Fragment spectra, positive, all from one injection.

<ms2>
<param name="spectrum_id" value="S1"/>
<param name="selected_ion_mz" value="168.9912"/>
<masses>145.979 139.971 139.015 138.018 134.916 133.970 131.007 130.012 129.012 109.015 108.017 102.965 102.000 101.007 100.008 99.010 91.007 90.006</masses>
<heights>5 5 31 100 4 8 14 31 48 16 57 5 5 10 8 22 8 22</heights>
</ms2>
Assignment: Reads as magnesium adduct ion (MgC6H6O2Cl+). (p = 0.50). Retention time: 58 s.

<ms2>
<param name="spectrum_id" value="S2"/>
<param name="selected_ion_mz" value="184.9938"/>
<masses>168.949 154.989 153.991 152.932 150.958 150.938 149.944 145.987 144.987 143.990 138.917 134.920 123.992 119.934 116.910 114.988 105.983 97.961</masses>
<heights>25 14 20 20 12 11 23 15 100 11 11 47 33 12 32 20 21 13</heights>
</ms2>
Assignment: Reads as inorganic or metal-containing ion. (p = 0.80). Retention time: 75 s.

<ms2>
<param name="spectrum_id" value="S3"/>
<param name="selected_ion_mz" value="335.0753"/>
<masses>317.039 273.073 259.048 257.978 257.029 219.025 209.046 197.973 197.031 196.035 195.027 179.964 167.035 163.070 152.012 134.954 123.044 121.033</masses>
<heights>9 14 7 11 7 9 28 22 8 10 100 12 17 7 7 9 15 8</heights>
<annotation>"" "C15H13O5+ (loss of CH2O3)" "" "" "C10H9O8+ (loss of C6H6)" "" "C10H9O5+ (loss of C6H6O3)" "" "" "" "C9H7O5+ (loss of C7H8O3)" "" "C8H7O4+ (loss of C8H8O4)" "" "" "" "C7H7O2+" ""</annotation>
</ms2>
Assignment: Ion C16H15O8+, likely [M+H]+ of C16H14O8; structure open. (p = 0.73). Retention time: 194 s.

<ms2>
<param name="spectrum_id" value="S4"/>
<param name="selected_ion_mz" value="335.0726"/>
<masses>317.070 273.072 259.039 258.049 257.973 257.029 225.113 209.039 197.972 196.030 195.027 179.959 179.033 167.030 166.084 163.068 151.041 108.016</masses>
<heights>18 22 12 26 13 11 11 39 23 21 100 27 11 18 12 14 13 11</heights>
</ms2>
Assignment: Ion formula probably C16H15O8+. This scan alone may not settle the call. Much of the strong signal is not assigned to this ion. Retention time: 195 s.

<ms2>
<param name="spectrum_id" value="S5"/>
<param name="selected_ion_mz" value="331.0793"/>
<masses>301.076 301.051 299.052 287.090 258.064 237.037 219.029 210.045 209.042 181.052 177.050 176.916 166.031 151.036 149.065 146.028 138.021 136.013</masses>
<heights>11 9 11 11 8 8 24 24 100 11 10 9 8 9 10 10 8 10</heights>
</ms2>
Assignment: Ion formula probably C17H15O7+. Much of the strong signal is not assigned to this ion. Retention time: 207 s.

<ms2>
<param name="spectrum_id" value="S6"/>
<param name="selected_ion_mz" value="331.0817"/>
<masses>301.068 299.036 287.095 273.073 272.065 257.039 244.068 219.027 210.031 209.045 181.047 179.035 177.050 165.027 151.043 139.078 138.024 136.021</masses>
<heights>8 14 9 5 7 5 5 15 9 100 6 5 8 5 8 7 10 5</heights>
<annotation>"C16H13O6+ (loss of CH2O)" "" "" "C15H13O5+ (loss of C2H2O2)" "" "" "" "C11H7O5+ (loss of C6H8O2)" "" "C10H9O5+ (loss of C7H6O2)" "" "C9H7O4+ (loss of C8H8O3)" "" "" "" "" "" ""</annotation>
</ms2>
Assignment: Ion formula probably C17H15O7+. (p = 0.80). Retention time: 212 s.

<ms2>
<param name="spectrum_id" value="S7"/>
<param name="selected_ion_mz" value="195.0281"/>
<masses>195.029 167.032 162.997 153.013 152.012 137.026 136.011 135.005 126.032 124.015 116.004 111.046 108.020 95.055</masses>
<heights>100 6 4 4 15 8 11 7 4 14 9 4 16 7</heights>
<annotation>"precursor" "C8H7O4+ (loss of CO)" "" "" "" "" "" "" "" "" "" "" "" ""</annotation>
</ms2>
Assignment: Ion formula probably C9H7O5+. The call may need more than this one scan. (p = 0.82). Retention time: 224 s.
Possible structures (probability): 5-hydroxy-6-methoxy-2-benzofuran-1,3-dione, COc1cc2c(cc1O)C(=O)OC2=O as [M+H]+: 17%; 2,4-dihydroxy-6-methoxycarbonylbenzoic acid, COC(=O)c1cc(O)cc(O)c1C(=O)O as [M+H-H2O]+: 3%; none of these: 80%

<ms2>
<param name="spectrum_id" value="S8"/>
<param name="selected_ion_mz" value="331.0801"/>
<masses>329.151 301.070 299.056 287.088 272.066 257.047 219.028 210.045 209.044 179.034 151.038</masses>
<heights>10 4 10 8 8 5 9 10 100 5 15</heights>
<annotation>"" "C16H13O6+ (loss of CH2O)" "C16H11O6+ (loss of CH4O)" "" "" "" "C11H7O5+ (loss of C6H8O2)" "" "C10H9O5+ (loss of C7H6O2)" "C9H7O4+ (loss of C8H8O3)" "C8H7O3+ (loss of C9H8O4)"</annotation>
</ms2>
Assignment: Tentatively Hydroxysulochrin, COC(=O)c1cc(O)cc(OC)c1C(=O)c1c(O)cc(CO)cc1O or a related isomer (C17H16O8, [M+H-H2O]+). (p = 0.60). Retention time: 227 s.
Possible structures for C17H16O8 [M+H-H2O]+ (probability): Hydroxysulochrin, COC(=O)c1cc(O)cc(OC)c1C(=O)c1c(O)cc(CO)cc1O: 28%; none of these: 72%

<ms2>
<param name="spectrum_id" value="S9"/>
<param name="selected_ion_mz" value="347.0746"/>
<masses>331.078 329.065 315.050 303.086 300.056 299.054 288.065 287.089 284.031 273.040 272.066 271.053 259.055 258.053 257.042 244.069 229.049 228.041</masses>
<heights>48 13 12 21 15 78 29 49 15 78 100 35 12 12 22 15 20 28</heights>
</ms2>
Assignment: Neutral losses: H2O to 329.065, CH4O to 315.050, CO2 to 303.086. Tentative formulas, best first: C11H16N4O7P+ 0.30; C15H16NaO8+ 0.08. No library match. Retention time: 231 s.

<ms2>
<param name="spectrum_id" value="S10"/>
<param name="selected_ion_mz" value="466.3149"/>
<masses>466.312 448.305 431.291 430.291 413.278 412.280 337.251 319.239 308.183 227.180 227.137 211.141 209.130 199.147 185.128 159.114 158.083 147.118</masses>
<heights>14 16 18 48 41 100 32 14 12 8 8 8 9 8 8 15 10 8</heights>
<annotation>"precursor" "C26H42NO5+ (loss of H2O)" "" "C26H40NO4+ (loss of 2 H2O)" "" "" "C24H33O+ (loss of C2H11NO5)" "C24H31+ (loss of C2H13NO6)" "C17H26NO4+ (loss of C9H18O2)" "C17H23+" "" "" "C16H17+" "C15H19+" "" "" "" "C11H15+"</annotation>
</ms2>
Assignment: Likely glycocholic acid, CC(CCC(=O)NCC(=O)O)C1CCC2C3C(O)CC4CC(O)CCC4(C)C3CC(O)C12C (C26H43NO6, [M+H]+). (p = 0.85). Retention time: 237 s.
Possible structures for C26H43NO6 [M+H]+ (probability): glycocholic acid, CC(CCC(=O)NCC(=O)O)C1CCC2C3C(O)CC4CC(O)CCC4(C)C3CC(O)C12C: 85%; none of these: 15%

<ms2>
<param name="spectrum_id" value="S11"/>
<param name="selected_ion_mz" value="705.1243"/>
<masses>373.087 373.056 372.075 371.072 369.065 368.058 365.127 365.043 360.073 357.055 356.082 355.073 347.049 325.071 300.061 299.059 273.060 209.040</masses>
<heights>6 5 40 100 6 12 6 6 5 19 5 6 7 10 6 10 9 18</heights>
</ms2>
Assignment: Tentative formulas, best first: C31H29O19+ 0.23; C29H30NaO19+ 0.13. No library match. Retention time: 237 s.

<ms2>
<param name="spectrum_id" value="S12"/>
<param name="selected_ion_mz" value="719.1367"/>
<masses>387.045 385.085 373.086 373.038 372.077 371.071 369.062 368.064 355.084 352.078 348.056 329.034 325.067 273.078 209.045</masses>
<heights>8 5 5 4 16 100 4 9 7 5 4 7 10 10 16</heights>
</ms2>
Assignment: Tentative formulas, best first: C39H27O14+ 0.21; C32H31O19+ 0.20. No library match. Retention time: 241 s.

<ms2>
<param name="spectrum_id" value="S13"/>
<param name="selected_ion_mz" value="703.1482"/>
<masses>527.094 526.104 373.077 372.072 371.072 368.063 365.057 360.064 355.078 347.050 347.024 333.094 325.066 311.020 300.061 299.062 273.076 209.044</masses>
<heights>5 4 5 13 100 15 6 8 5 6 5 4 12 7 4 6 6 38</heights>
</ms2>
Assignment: Tentative formulas, best first: C32H31O18+ 0.39. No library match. Retention time: 241 s.

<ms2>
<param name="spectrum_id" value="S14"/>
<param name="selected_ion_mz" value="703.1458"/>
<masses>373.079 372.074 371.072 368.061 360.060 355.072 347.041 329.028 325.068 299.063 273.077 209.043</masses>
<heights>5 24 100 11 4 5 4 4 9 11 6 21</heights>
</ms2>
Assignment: Tentative formulas, best first: C32H31O18+ 0.30; C30H32NaO18+ 0.25. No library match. Retention time: 242 s.

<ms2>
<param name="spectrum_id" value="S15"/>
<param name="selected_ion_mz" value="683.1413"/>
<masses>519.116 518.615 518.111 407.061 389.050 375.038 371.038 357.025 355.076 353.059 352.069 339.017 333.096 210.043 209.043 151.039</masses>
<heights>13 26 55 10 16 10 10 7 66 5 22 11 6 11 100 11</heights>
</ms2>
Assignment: Tentative formulas, best first: C29H31O19+ 0.36. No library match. Retention time: 244 s.

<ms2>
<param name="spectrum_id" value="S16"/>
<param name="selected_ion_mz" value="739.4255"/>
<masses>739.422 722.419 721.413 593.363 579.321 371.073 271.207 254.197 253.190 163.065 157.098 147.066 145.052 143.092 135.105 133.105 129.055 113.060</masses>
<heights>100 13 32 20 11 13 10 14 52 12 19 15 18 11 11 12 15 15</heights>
<annotation>"precursor" "" "C39H61O12+ (loss of H2O)" "C33H53O9+ (loss of C6H10O4)" "C31H47O10+ (loss of C8H16O3)" "" "C19H27O+" "" "" "" "" "C6H11O4+" "" "" "" "" "C6H9O3+" "C6H9O2+"</annotation>
</ms2>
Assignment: Ion formula probably C39H63O13+. (p = 0.80). Retention time: 248 s.
Possible structures for C39H62O13 [M+H]+ (probability): Melongoside F, CC1CCC2(OC1)OC1CC3C4CC=C5CC(OC6OC(CO)C(O)C(O)C6OC6OC(CO)C(O)C(O)C6O)CCC5(C)C4CCC3(C)C1C2C: 22%; Funkioside C, CC1CCC2(OC1)OC1CC3C4CC=C5CC(OC6OC(CO)C(OC7OC(CO)C(O)C(O)C7O)C(O)C6O)CCC5(C)C4CCC3(C)C1C2C: 15%; none of these: 63%

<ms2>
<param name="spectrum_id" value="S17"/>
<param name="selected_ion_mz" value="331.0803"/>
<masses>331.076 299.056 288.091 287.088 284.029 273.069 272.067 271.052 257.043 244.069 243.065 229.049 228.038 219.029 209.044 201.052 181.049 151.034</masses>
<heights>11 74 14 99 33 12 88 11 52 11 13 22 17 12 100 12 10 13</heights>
<annotation>"" "C16H11O6+ (loss of CH4O)" "" "C16H15O5+ (loss of CO2)" "" "" "" "" "C14H9O5+ (loss of C3H6O2)" "" "C14H11O4+ (loss of C3H4O3)" "C13H9O4+ (loss of C4H6O3)" "" "C11H7O5+ (loss of C6H8O2)" "C10H9O5+ (loss of C7H6O2)" "" "C9H9O4+ (loss of C8H6O3)" ""</annotation>
</ms2>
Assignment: Tentatively Hydroxysulochrin, COC(=O)c1cc(O)cc(OC)c1C(=O)c1c(O)cc(CO)cc1O or a related isomer (C17H16O8, [M+H-H2O]+). (p = 0.59). Retention time: 249 s.
Possible structures for C17H16O8 [M+H-H2O]+ (probability): Hydroxysulochrin, COC(=O)c1cc(O)cc(OC)c1C(=O)c1c(O)cc(CO)cc1O: 28%; none of these: 72%

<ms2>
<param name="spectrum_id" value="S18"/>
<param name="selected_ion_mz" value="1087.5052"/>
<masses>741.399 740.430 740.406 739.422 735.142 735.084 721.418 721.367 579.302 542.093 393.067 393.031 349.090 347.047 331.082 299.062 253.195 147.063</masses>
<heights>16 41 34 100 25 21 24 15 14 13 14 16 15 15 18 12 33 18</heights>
<annotation>"" "" "" "" "C27H36KO21+" "" "" "C34H57O16+" "" "" "" "" "" "" "" "C9H15O11+" "C19H25+" ""</annotation>
</ms2>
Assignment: Ion formula probably C51H84KO22+. (p = 0.56). Retention time: 250 s.
Possible structures for C51H84O22 [M+K]+ (probability): Protodioscin, CC(CCC1(O)OC2CC3C4CC=C5CC(OC6OC(CO)C(OC7OC(C)C(O)C(O)C7O)C(O)C6OC6OC(C)C(O)C(O)C6O)CCC5(C)C4CCC3(C)C2C1C)COC1OC(CO)C(O)C(O)C1O: 26%; none of these: 74%

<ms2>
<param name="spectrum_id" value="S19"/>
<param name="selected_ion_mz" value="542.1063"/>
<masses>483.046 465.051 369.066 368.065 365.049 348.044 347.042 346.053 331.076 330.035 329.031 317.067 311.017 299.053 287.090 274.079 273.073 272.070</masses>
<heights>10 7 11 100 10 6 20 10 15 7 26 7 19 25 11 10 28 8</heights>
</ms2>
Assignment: Tentative formulas, best first: C29H20NO10+ 0.20; C17H24N3O17+ 0.10. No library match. Retention time: 254 s.

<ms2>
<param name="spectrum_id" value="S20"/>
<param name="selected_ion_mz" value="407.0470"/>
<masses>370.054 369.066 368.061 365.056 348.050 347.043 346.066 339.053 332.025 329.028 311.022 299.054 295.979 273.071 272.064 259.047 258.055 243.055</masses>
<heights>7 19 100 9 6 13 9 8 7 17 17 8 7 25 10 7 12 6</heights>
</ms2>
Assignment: No formula scored well. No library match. Retention time: 257 s.

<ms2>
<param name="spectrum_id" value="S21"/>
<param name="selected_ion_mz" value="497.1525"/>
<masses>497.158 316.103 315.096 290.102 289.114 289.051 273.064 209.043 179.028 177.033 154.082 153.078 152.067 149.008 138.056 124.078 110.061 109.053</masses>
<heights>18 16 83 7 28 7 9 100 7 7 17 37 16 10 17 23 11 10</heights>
<annotation>"precursor" "" "C16H15N2O5+ (loss of C9H10O4)" "C15H16NO5+" "" "" "C17H9N2O2+" "C10H9O5+" "C4H7N2O6+" "" "" "" "" "C4H5O6+" "C7H8NO2+" "" "C6H8NO+" ""</annotation>
</ms2>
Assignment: Ion C25H25N2O9+, likely [M+H]+ of C25H24N2O9; structure open. Likely class: Benzene and substituted derivatives. (p = 0.71). Retention time: 400 s.

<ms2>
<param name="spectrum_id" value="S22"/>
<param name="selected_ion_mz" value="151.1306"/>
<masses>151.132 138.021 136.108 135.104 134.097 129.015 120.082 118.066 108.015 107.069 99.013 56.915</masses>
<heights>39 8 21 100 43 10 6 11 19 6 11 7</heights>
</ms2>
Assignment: Small ions: 107.069 C4H11O3+. No formula scored well. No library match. Retention time: 406 s.

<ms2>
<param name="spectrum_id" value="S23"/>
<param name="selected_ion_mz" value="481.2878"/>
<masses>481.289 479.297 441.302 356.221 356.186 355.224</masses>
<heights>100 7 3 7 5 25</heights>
<annotation>"precursor" "" "C28H41O4+ (loss of HNaO)" "" "" ""</annotation>
</ms2>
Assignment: Ion C28H42NaO5+, likely [M+Na]+ of C28H42O5; structure open. This scan alone may not settle the call. (p = 0.74). Retention time: 502 s.
Possible structures for C28H42O5 [M+Na]+ (probability): Chaxine B, CC(C)C(C)C=CC(C)C1CCC2C(=CC(=O)OC3(C)CCC(O)CC3=O)C(=O)CCC21C: 29%; none of these: 71%

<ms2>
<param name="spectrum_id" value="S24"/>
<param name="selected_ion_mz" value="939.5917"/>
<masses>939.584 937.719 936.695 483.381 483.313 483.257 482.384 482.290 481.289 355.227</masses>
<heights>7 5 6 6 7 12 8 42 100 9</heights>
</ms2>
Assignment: Ion C56H84NaO10+, likely [2M+Na]+ of C28H42O5; structure open. Another ion of the same compound would help confirm this. (p = 0.74). Retention time: 503 s.

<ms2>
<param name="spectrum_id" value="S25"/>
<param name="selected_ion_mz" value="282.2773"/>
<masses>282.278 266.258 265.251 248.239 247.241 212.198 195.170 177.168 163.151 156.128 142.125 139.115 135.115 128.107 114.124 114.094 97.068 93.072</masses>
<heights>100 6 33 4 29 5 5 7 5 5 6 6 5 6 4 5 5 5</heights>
<annotation>"precursor" "" "C18H33O+ (loss of NH3)" "C17H30N+ (loss of CH6O)" "C18H31+ (loss of H2O + NH3)" "" "" "" "" "" "" "" "" "C7H14NO+ (loss of C11H22)" "" "" "" ""</annotation>
</ms2>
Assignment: Ion C18H36NO+, likely [M+H]+ of C18H35NO; structure open. (p = 0.74). Retention time: 507 s.

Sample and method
Study organism: Fungi
Acquired on: maXis
Study design: A collection of fungal isolates from varied environments profiled by LC-MS on a maXis instrument for the GNPS platform.
Method: maXis
Dataset: Fungi Collection
Keywords: Fungi
